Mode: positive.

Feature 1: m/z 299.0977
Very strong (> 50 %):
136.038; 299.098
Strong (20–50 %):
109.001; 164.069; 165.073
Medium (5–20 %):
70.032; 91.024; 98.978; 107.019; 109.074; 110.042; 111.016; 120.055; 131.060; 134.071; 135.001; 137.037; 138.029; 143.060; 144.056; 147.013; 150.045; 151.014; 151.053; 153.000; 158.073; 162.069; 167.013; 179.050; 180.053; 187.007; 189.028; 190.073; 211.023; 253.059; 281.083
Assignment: Small ions: 143.060 C9H7N2+, 138.029 C5H4N3O2+, 134.071 C7H8N3+, 131.060 C8H7N2+. No confident formula. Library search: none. Elutes at 70 s.

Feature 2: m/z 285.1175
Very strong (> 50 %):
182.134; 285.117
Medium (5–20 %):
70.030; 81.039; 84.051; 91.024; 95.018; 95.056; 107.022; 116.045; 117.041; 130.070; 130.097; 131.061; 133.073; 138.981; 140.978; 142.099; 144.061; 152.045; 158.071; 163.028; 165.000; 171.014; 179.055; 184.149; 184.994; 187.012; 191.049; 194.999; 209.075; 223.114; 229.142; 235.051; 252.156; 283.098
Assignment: Small ions: 158.071 C9H8N3+, 152.045 C6H6N3O2+, 130.097 C5H12N3O+. No confident formula. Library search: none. Elutes at 75 s.

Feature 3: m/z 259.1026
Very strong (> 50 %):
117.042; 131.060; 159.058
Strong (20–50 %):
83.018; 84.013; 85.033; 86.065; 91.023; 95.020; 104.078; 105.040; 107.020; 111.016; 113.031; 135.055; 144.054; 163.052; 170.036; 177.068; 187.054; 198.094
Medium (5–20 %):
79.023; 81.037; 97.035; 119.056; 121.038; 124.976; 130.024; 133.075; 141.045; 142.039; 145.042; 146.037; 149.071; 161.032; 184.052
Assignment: Small ions: 141.045 C9H5N2+, 131.060 C8H7N2+. No confident formula. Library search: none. Elutes at 75 s.

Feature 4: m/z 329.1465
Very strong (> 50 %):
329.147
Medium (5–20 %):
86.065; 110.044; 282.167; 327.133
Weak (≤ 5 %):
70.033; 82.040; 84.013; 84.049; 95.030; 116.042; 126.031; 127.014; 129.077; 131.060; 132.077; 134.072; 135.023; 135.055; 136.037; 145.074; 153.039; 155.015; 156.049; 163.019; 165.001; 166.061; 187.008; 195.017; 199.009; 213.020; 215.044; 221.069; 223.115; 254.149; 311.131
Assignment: Small ions: 131.060 C8H7N2+. No confident formula. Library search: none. Elutes at 89 s.

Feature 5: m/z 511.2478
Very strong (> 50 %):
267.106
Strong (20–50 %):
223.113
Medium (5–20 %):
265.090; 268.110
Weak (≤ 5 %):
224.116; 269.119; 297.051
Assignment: Tentative formulas, best first: C25H39N2O7S+, score 0.08. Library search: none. Elutes at 119 s.

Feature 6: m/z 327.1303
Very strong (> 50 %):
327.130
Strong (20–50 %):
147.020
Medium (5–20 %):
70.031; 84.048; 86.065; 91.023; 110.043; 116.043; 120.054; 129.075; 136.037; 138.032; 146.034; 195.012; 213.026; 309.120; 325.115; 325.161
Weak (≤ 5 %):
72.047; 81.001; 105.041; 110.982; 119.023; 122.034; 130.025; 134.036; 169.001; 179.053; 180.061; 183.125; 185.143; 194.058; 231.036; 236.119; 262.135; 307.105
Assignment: Small ions: 122.034 C5H4N3O+. No confident formula. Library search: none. Elutes at 136 s.

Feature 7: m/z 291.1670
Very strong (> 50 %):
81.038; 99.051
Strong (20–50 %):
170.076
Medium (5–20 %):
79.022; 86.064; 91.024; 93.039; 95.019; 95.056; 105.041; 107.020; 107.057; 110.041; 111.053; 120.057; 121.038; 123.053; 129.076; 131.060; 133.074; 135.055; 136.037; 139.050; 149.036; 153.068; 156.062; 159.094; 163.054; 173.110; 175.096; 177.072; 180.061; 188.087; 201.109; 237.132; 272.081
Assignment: Small ions: 139.050 C6H7N2O2+. No confident formula. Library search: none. Elutes at 142 s.

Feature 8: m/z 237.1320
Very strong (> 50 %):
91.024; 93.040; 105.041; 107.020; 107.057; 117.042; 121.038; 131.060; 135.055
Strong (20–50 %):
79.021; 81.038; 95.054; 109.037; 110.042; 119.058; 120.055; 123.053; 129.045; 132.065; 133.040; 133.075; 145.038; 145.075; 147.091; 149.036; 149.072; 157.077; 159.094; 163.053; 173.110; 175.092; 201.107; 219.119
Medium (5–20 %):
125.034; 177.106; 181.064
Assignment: Small ions: 133.075 C8H9N2+, 125.034 C5H5N2O2+. No confident formula. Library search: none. Elutes at 149 s.

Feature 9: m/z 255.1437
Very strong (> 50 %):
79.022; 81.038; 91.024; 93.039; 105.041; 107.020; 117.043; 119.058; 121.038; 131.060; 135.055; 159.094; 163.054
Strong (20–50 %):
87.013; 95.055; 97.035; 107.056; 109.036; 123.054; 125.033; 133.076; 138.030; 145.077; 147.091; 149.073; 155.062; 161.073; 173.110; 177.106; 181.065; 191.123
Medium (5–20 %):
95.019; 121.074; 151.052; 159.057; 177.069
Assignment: Small ions: 147.091 C9H11N2+, 133.076 C8H9N2+. No confident formula. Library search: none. Elutes at 154 s.

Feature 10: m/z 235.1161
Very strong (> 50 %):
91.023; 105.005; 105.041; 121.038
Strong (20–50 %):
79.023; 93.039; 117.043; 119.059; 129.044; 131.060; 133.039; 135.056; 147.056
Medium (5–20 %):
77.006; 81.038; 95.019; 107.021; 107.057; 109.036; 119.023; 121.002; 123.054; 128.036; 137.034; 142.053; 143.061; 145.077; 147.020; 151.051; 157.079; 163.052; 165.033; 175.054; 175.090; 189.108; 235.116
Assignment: No confident formula. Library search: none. Elutes at 161 s.

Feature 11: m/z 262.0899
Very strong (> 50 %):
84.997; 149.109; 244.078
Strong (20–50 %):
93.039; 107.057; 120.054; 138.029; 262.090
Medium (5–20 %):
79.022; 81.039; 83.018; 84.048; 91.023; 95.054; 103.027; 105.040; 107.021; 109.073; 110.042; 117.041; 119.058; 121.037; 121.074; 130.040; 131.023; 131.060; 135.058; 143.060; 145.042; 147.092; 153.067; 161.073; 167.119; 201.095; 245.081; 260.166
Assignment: Losses from the precursor: H2O to 244.078. Small ions: 138.029 C5H4N3O2+. No confident formula. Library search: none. Elutes at 163 s.

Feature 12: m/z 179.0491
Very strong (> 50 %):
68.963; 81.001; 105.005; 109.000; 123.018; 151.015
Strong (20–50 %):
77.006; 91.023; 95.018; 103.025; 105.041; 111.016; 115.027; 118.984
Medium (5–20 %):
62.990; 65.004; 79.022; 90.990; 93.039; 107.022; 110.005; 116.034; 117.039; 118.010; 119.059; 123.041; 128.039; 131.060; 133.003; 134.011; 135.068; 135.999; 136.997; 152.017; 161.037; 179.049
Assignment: Losses from the precursor: H2O to 161.037. Small ions: 131.060 C8H7N2+, 116.034 C4H6NO3+. No confident formula. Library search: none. Elutes at 171 s.

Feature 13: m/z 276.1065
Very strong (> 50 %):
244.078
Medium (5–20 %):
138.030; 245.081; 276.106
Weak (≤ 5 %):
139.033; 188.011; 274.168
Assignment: Tentative formulas, best first: C15H18NO2S+, score 0.24. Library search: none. Elutes at 175 s.

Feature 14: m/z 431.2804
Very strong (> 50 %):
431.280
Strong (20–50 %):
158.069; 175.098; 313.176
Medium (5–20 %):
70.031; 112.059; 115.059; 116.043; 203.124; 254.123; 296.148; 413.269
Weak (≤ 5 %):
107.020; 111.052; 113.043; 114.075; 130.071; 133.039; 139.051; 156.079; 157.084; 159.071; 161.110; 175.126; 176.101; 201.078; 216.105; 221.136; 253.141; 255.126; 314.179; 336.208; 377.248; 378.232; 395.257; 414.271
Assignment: Losses from the precursor: H2O to 413.269, 2 H2O to 395.257. No confident formula. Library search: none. Elutes at 180 s.

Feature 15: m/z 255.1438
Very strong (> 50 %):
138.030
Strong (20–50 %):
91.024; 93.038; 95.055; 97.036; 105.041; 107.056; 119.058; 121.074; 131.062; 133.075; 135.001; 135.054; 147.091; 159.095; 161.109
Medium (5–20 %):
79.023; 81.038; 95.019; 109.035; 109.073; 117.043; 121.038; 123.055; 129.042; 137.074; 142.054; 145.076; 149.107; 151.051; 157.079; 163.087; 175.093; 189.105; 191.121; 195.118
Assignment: Small ions: 149.107 C9H13N2+, 147.091 C9H11N2+, 138.030 C5H4N3O2+. No confident formula. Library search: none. Elutes at 186 s.

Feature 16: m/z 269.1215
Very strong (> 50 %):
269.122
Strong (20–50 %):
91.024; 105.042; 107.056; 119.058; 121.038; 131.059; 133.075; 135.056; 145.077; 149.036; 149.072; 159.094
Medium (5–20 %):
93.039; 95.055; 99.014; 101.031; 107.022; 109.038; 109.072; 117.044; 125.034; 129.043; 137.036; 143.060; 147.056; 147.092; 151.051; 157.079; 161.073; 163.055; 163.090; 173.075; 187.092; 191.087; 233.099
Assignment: Losses from the precursor: 2 H2O to 233.099. No confident formula. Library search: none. Elutes at 186 s.

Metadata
Organism or sample type: Atheniella adonia
Instrument: impact HD
Study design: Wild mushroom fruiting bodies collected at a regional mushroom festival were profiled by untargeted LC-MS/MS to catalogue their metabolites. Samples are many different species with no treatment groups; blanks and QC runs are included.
Material: mushroom fruiting body tissue
Extract: methanol
Setting: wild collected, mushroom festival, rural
Project: Mount Pisgah Mushrooms 2019 Samples
